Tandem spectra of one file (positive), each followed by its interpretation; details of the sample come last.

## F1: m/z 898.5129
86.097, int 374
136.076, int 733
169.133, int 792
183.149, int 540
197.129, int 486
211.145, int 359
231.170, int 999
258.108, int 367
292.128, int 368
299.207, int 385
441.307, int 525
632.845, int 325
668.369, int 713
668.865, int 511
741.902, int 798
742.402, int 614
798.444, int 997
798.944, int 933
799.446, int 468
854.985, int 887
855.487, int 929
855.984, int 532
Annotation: Small ions: 86.097 C5H12N+. Often a marker: 86.097 (leucine or isoleucine immonium); isomers are possible. RT = 5.1 min

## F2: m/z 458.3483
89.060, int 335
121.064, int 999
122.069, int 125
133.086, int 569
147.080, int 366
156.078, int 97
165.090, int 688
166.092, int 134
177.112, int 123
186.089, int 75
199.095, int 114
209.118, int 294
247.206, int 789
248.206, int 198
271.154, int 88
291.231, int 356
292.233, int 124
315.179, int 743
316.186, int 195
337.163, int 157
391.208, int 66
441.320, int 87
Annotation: [M+NH4]+ of C25H44O6; a weak lead is CCCCCCC(C)(C)c1ccc(OCCOCCOCCOCCOCCO)cc1 or something close to it. RT = 7.6 min.
Fragment ions: 441.320 C25H45O6+ | 315.179 C16H27O6+ | 271.154 C14H23O5+ | 247.206 C17H27O+ | 209.118 C12H17O3+ | 199.095 C10H15O4+ | 186.089 C12H12NO+ | 165.090 C10H13O2+ | 147.080 C10H11O+ | 121.064 C8H9O+
Possible structures for C25H44O6 [M+NH4]+ (probability): CCCCCCC(C)(C)c1ccc(OCCOCCOCCOCCOCCO)cc1 43% | CCCCCCCCCc1ccc(OCCOCCOCCOCCOCCO)cc1 11% | CCCCCC(C)(CC)c1ccc(OCCOCCOCCOCCOCCO)cc1 4% | CCC(C)CCC(CC)c1ccc(OCCOCCOCCOCCOCCO)cc1 4% | something else 38%

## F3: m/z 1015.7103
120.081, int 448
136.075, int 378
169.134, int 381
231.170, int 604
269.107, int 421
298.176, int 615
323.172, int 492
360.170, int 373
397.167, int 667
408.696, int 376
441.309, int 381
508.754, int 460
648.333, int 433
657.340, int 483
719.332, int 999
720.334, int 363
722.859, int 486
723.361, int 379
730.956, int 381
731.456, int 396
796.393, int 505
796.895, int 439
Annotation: Small ions: 169.134 C9H17N2O+, 120.081 C8H10N+. Often a marker: 120.081 (phenylalanine immonium); isomers are possible. RT = 5.2 min

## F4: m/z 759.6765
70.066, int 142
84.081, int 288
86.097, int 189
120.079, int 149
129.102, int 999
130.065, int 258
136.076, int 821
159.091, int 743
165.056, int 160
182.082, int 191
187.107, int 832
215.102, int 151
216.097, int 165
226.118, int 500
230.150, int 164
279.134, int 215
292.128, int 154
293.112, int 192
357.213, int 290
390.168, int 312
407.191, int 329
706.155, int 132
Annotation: Small ions: 136.076 C8H10NO+, 130.065 C9H8N+, 86.097 C5H12N+, 84.081 C5H10N+. Often a marker: 136.076 (tyrosine immonium), 130.065 (indole methylene), 86.097 (leucine or isoleucine immonium); isomers are possible. RT = 4.8 min

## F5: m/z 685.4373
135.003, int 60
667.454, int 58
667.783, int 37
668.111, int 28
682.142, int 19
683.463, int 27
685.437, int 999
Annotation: Best ion formula, uncertain: C42H63NaO4P+. Another ion of the same compound would help confirm this. RT = 11.8 min

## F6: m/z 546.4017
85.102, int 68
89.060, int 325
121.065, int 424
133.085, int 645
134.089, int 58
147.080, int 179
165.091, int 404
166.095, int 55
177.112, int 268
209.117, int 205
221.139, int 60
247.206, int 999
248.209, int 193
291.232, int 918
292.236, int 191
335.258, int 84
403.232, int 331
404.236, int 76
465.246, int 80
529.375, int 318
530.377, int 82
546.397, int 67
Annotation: [M+NH4]+ of C29H52O8; a weak lead is CCCCCCCCCc1ccc(OCCOCCOCCOCCOCCOCCOCCO)cc1 or something close to it. RT = 7.6 min.
Fragment ions: 546.397 precursor | 529.375 C29H53O8+ | 403.232 C20H35O8+ | 291.232 C19H31O2+ | 247.206 C17H27O+ | 209.117 C12H17O3+ | 165.091 C10H13O2+ | 147.080 C10H11O+ | 121.065 C8H9O+ | 85.102 C6H13+
Possible structures for C29H52O8 [M+NH4]+ (probability): CCCCCCCCCc1ccc(OCCOCCOCCOCCOCCOCCOCCO)cc1 21% | CCCCCCC(C)(C)c1ccc(OCCOCCOCCOCCOCCOCCOCCO)cc1 17% | something else 62%

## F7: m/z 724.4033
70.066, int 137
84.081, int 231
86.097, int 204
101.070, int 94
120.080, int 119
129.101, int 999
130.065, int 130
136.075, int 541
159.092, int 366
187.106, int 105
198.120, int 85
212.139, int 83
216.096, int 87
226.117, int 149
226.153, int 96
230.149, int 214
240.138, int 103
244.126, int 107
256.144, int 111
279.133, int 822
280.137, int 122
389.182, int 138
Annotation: Small ions: 130.065 C9H8N+, 120.080 C8H10N+, 101.070 C4H9N2O+, 86.097 C5H12N+, 84.081 C5H10N+, 70.066 C4H8N+. Often a marker: 86.097 (leucine or isoleucine immonium), 84.081 (lysine or pipecolate immonium); isomers are possible. RT = 4.7 min

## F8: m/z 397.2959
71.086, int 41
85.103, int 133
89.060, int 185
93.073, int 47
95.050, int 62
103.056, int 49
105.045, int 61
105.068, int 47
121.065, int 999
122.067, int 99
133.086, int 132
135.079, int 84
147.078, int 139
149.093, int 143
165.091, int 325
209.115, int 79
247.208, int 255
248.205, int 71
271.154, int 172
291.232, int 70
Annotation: [M+H]+ of C23H40O5; a weak lead is nonoxynol 4, CCCCCCCCCc1ccc(OCCOCCOCCOCCO)cc1 or something close to it. RT = 7.7 min.
Fragment ions: 291.232 C19H31O2+ | 271.154 C14H23O5+ | 165.091 C10H13O2+ | 135.079 C9H11O+ | 121.065 C8H9O+ | 95.050 C6H7O+ | 71.086 C5H11+
Possible structures for C23H40O5 [M+H]+ (probability): CCCCCCC(C)(C)c1ccc(OCCOCCOCCOCCO)cc1 25% | nonoxynol 4, CCCCCCCCCc1ccc(OCCOCCOCCOCCO)cc1 19% | something else 56%

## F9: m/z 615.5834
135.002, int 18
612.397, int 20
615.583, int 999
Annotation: Best ion formula, uncertain: C38H76N2NaO2+. Another ion of the same compound would help confirm this. RT = 11.8 min

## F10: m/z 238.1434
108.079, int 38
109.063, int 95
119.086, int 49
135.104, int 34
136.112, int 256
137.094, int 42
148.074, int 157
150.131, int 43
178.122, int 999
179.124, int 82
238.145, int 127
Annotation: Ion C13H20NO3+, likely [M+H]+ of C13H19NO3; structure open. RT = 5.5 min.
Fragment ions: 238.145 precursor | 178.122 C11H16NO+ | 148.074 C9H10NO+ | 137.094 C9H13O+ | 136.112 C9H14N+ | 119.086 C9H11+

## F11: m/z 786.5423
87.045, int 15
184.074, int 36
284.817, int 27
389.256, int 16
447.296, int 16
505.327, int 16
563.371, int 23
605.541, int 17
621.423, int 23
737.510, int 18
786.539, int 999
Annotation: Best ion formula, uncertain: C44H78NNaO7P+. Another ion of the same compound would help confirm this. RT = 10.1 min.
Fragment ions: 786.539 precursor | 87.045 C4H7O2+

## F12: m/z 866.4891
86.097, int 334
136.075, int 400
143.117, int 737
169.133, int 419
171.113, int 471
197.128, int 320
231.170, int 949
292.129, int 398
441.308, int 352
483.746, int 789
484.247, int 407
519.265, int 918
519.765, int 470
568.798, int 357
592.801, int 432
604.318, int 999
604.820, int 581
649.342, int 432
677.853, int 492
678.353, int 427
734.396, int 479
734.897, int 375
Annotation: Small ions: 86.097 C5H12N+. Often a marker: 86.097 (leucine or isoleucine immonium); isomers are possible. RT = 5.2 min

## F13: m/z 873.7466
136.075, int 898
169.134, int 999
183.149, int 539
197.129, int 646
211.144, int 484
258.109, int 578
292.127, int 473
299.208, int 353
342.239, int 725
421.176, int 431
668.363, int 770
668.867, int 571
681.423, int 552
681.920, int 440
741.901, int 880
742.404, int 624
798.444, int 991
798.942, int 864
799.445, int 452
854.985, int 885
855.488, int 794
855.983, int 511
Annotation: Unassigned. RT = 5.0 min

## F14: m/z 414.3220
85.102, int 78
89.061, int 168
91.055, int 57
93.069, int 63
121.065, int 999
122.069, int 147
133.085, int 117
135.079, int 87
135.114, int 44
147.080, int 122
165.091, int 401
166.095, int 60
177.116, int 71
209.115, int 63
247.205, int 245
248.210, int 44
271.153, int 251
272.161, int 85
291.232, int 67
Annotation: Ion C23H44NO5+, likely [M+NH4]+ of C23H40O5; structure open. RT = 7.7 min.
Fragment ions: 271.153 C14H23O5+ | 209.115 C12H17O3+ | 165.091 C10H13O2+ | 147.080 C10H11O+ | 121.065 C8H9O+ | 93.069 C7H9+ | 91.055 C7H7+ | 85.102 C6H13+
Possible structures for C23H40O5 [M+NH4]+ (probability): CCCCCCC(C)(C)c1ccc(OCCOCCOCCOCCO)cc1 30% | something else 70%

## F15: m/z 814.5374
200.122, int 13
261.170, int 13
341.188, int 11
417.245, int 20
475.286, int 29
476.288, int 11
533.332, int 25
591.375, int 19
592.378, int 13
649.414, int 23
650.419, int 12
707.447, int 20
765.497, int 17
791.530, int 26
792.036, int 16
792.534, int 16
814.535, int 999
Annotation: Best ion formula, uncertain: C47H77NO8P+. A better scan would help confirm this. RT = 10.6 min

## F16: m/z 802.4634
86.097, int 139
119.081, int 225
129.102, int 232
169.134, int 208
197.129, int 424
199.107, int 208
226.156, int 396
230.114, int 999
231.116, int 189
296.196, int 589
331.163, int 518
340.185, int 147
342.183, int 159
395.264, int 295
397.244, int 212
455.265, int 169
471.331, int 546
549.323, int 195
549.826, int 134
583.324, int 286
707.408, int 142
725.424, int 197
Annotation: Small ions: 169.134 C9H17N2O+, 86.097 C5H12N+. RT = 4.7 min

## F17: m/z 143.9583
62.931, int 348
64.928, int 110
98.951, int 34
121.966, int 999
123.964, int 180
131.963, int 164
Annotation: Reads as inorganic or metal-containing ion. RT = 11.9 min

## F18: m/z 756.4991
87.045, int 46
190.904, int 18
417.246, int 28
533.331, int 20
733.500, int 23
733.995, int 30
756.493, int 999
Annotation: Best ion formula, uncertain: C44H71NO7P+. A better scan would help confirm this. RT = 10.3 min

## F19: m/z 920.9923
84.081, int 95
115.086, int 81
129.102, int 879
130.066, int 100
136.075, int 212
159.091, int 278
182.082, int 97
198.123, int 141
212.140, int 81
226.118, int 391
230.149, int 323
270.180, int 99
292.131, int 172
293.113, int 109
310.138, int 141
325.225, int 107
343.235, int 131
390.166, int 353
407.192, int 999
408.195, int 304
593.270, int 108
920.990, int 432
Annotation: Small ions: 159.091 C10H11N2+, 130.066 C9H8N+, 115.086 C5H11N2O+, 84.081 C5H10N+. Often a marker: 159.091 (tryptophan immonium); isomers are possible. RT = 4.8 min

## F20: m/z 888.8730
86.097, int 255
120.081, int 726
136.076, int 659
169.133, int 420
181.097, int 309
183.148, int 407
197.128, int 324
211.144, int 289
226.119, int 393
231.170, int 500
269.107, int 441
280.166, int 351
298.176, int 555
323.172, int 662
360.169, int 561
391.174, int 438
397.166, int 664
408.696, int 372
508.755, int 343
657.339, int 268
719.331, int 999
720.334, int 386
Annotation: Small ions: 120.081 C8H10N+, 86.097 C5H12N+. Often a marker: 120.081 (phenylalanine immonium), 86.097 (leucine or isoleucine immonium); isomers are possible. RT = 5.2 min

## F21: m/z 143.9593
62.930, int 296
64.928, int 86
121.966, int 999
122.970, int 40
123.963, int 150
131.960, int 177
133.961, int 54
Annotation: Reads as inorganic or metal-containing ion. RT = 11.9 min

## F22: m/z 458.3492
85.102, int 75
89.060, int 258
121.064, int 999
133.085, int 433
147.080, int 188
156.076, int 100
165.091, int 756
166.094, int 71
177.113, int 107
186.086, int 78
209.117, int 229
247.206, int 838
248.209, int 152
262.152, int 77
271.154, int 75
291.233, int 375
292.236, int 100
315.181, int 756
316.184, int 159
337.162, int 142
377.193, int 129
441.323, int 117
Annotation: [M+NH4]+ of C25H44O6; a weak lead is CCCCCCC(C)(C)c1ccc(OCCOCCOCCOCCOCCO)cc1 or something close to it. Class: Benzene and substituted derivatives. RT = 7.7 min.
Fragment ions: 441.323 C25H45O6+ | 315.181 C16H27O6+ | 271.154 C14H23O5+ | 247.206 C17H27O+ | 209.117 C12H17O3+ | 165.091 C10H13O2+ | 147.080 C10H11O+ | 121.064 C8H9O+ | 85.102 C6H13+
Possible structures for C25H44O6 [M+NH4]+ (probability): CCCCCCC(C)(C)c1ccc(OCCOCCOCCOCCOCCO)cc1 43% | CCCCCCCCCc1ccc(OCCOCCOCCOCCOCCO)cc1 11% | CCCCCC(C)(CC)c1ccc(OCCOCCOCCOCCOCCO)cc1 4% | CCC(C)CCC(CC)c1ccc(OCCOCCOCCOCCOCCO)cc1 4% | something else 38%

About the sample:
Source given for the study: food metagenome
Acquired on: maXis
Study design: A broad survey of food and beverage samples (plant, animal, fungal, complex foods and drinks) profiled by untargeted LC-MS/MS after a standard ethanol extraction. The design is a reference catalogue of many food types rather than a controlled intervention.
This injection: setting: solid material, frozen; method: C18 reverse phase UHPLC, ESI positive, Bruker maXis impact HD; extract: ethanol-water (19:1); material: Cheese_goat_hard
Dataset: GFOP - Food - Beverage - Data set 1
